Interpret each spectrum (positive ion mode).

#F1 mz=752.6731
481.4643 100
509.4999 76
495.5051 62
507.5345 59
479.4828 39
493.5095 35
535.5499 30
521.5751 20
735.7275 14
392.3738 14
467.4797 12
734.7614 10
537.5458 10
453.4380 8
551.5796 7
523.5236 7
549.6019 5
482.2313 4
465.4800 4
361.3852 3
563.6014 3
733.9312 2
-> The ion is C46H90NO6+. A better scan would help confirm this. tR 68.3 min.

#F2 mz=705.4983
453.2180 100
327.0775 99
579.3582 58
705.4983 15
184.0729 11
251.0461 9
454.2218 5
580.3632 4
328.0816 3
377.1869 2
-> Tentative composition C45H70O4P+. tR 64.8 min.
Annotated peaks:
  251.0461: C12H12O4P+
  453.2180: C27H34O4P+
  579.3582: C36H52O4P+
  705.4983: C45H70O4P+ (precursor)
Chance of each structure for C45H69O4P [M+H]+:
  0.09 tris(2-nonylphenyl) phosphate, CCCCCCCCCc1ccccc1OP(=O)(Oc1ccccc1CCCCCCCCC)Oc1ccccc1CCCCCCCCC
  0.07 tris[2-(7-methyloctyl)phenyl] phosphate, CC(C)CCCCCCc1ccccc1OP(=O)(Oc1ccccc1CCCCCCC(C)C)Oc1ccccc1CCCCCCC(C)C
  0.07 tris(4-nonylphenyl) phosphate, CCCCCCCCCc1ccc(OP(=O)(Oc2ccc(CCCCCCCCC)cc2)Oc2ccc(CCCCCCCCC)cc2)cc1
  0.04 CCCCCCC(C)(C)c1ccc(OP(=O)(Oc2ccc(C(C)(C)CCCCCC)cc2)Oc2ccc(C(C)(C)CCCCCC)cc2)cc1 (in silico)
  0.73 other

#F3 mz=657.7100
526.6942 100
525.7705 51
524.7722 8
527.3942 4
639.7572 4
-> Likely inorganic or metal-containing ion. A better scan would help confirm this. tR 66.8 min.

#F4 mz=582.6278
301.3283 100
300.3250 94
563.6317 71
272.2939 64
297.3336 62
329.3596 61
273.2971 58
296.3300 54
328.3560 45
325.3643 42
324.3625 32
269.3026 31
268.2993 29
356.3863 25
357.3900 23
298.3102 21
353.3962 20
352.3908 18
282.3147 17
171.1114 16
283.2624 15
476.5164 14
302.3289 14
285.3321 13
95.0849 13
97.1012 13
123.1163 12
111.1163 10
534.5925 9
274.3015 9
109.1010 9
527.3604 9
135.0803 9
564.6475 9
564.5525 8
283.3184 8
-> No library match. No confident formula. By mass alone: 123.1163 C9H15+, 111.1163 C8H15+, 109.1010 C8H13+, 97.1012 C7H13+. tR 66.8 min.

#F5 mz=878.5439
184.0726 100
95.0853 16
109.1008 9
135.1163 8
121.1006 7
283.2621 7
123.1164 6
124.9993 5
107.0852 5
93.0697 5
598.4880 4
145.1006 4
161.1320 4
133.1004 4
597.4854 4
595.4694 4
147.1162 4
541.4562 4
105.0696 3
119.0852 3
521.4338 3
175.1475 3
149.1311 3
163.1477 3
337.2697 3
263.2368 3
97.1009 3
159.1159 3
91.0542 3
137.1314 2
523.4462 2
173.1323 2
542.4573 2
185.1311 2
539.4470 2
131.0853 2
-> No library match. No confident formula. By mass alone: 135.1163 C10H15+, 123.1164 C9H15+, 121.1006 C9H13+, 109.1008 C8H13+, 107.0852 C8H11+, 95.0853 C7H11+. tR 68.7 min.

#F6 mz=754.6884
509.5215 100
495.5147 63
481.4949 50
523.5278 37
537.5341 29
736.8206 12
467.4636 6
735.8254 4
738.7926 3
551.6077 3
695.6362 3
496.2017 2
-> Tentative composition C46H92NO6+. tR 68.8 min.
Annotated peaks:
  481.4949: C32H65O2+
  495.5147: C33H67O2+

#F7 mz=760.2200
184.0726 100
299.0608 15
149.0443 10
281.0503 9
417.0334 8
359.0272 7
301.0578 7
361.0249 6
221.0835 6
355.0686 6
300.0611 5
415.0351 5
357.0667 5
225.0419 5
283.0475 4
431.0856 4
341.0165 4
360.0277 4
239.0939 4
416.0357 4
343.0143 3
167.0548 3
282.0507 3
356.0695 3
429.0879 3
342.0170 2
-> Likely siloxane background ion. tR 63.5 min.

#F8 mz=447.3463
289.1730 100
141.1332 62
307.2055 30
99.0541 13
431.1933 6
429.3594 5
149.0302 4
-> Tentative composition C28H47O4+. Some main peaks are unassigned, so the spectrum may be mixed. tR 65.5 min.

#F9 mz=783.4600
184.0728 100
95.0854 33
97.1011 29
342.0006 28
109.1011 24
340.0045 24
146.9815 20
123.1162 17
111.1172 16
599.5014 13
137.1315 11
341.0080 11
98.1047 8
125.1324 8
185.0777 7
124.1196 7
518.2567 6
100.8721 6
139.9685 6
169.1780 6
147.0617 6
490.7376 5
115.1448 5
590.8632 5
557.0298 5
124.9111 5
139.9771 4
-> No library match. No confident formula. By mass alone: 125.1324 C9H17+, 111.1172 C8H15+, 109.1011 C8H13+, 97.1011 C7H13+, 95.0854 C7H11+. tR 66.0 min.

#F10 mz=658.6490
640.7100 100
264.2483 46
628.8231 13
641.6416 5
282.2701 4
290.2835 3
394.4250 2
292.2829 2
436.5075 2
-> The ion is C44H84NO2+. A better scan would help confirm this. Some main peaks are unassigned, so the spectrum may be mixed. tR 66.0 min.

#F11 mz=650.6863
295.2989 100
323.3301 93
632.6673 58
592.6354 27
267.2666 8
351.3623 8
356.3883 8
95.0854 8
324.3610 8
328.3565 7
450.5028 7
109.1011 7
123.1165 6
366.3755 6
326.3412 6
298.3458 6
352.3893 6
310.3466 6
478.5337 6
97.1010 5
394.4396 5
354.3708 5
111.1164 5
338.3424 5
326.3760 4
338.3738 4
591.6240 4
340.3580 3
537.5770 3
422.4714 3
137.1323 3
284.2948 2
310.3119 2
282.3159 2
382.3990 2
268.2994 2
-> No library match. No confident formula. By mass alone: 123.1165 C9H15+, 109.1011 C8H13+, 97.1010 C7H13+, 95.0854 C7H11+. tR 68.3 min.

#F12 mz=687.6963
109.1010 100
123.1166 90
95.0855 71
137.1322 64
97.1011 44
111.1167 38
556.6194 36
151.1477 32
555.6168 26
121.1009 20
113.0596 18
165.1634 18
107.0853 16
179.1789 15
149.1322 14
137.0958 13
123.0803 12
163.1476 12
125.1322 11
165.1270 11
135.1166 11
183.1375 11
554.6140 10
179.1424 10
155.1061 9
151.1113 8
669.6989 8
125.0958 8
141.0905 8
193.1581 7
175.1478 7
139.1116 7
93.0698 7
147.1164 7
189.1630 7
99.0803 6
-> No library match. Tentative formulas, best first: C47H91O2+ (90% of fragment height). By mass alone: 165.1634 C12H21+, 163.1476 C12H19+, 151.1477 C11H19+, 149.1322 C11H17+, 147.1164 C11H15+, 137.1322 C10H17+, 135.1166 C10H15+, 125.1322 C9H17+, 123.1166 C9H15+, 121.1009 C9H13+, 111.1167 C8H15+, 109.1010 C8H13+, 107.0853 C8H11+, 97.1011 C7H13+, 95.0855 C7H11+, 93.0698 C7H9+. tR 68.6 min.

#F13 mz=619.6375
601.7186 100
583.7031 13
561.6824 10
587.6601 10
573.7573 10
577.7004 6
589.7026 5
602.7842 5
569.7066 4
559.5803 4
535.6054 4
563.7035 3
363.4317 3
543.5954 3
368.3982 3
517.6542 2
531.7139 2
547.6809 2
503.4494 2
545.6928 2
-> The ion is C42H83O2+. A better scan would help confirm this. tR 67.1 min.

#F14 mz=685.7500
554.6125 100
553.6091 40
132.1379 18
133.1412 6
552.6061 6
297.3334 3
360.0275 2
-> Likely inorganic or metal-containing ion. A better scan would help confirm this. tR 68.3 min.

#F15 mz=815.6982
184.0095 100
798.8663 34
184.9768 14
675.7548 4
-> Tentative composition C47H96N2O6P+. Some main peaks are unassigned, so the spectrum may be mixed. tR 65.5 min.

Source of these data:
Source: Homo sapiens
Acquired on: LTQ Orbitrap Velos
Time: 0 h
Material: primary lung fibroblasts
Treatment: icMERS-CoV infection
Method: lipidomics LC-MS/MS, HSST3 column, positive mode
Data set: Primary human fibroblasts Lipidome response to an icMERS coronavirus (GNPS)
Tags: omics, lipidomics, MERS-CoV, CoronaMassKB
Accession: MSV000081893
